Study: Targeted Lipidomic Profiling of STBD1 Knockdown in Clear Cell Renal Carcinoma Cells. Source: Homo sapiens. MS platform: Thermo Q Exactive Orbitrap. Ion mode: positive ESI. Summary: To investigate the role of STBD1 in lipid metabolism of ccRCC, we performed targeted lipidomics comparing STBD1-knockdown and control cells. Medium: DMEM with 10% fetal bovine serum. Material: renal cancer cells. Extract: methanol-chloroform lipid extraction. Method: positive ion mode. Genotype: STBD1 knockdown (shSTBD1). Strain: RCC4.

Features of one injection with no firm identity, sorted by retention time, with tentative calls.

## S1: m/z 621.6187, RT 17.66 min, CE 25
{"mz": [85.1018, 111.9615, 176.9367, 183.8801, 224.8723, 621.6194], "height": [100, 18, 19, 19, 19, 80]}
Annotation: Ranked ion formulas (unconfirmed): C41H81O3+ (37% of fragment height). Top candidate: [M+H]+ of C41H80O3. By mass alone: 85.1018 C6H13+.

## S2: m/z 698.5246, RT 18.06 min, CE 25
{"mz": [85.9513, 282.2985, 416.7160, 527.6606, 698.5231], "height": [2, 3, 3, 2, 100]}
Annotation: Likely inorganic or metal-containing ion. (p = 0.65)

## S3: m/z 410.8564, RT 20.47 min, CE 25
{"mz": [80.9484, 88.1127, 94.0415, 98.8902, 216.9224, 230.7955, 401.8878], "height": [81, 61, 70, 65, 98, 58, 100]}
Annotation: Likely inorganic or metal-containing ion. (p = 0.65)

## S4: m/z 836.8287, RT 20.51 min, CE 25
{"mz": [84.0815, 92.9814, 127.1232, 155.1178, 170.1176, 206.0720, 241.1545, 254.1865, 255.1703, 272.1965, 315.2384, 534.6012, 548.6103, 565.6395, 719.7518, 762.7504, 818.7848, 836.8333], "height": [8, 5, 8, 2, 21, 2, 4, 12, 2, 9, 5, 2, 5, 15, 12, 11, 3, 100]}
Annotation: By mass alone: 127.1232 C7H15N2+, 84.0815 C5H10N+. Possible markers: 84.0815 (lysine or pipecolate immonium).

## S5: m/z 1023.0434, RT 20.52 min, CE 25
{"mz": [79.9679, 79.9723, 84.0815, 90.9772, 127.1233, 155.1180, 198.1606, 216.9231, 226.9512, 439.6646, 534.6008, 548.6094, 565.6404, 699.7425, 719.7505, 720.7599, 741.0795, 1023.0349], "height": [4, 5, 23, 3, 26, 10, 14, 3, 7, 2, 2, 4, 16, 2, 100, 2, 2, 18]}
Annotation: By mass alone: 127.1233 C7H15N2+, 84.0815 C5H10N+. Possible markers: 84.0815 (lysine or pipecolate immonium).

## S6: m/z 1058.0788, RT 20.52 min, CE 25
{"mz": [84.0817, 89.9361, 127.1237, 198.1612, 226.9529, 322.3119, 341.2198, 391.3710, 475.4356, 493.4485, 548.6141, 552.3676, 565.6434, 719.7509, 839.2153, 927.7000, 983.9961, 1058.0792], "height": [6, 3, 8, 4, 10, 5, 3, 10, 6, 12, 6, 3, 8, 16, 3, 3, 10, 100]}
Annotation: By mass alone: 127.1237 C7H15N2+, 84.0817 C5H10N+. Possible markers: 84.0817 (lysine or pipecolate immonium).

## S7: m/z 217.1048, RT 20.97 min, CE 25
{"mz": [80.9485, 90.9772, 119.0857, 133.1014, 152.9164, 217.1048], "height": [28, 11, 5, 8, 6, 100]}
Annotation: By mass alone: 133.1014 C10H13+, 119.0857 C9H11+. The spectrum may be mixed.

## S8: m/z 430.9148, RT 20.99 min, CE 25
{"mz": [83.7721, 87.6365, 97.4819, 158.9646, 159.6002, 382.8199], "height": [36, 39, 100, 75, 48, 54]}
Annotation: Likely inorganic or metal-containing ion. A better scan would help confirm this. (p = 0.78)

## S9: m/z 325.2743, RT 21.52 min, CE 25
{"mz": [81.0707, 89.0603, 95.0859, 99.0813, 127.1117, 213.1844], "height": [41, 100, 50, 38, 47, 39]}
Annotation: Tentative composition C20H37O3+. The call may need more than this one scan. (p = 0.71) The spectrum may be mixed.
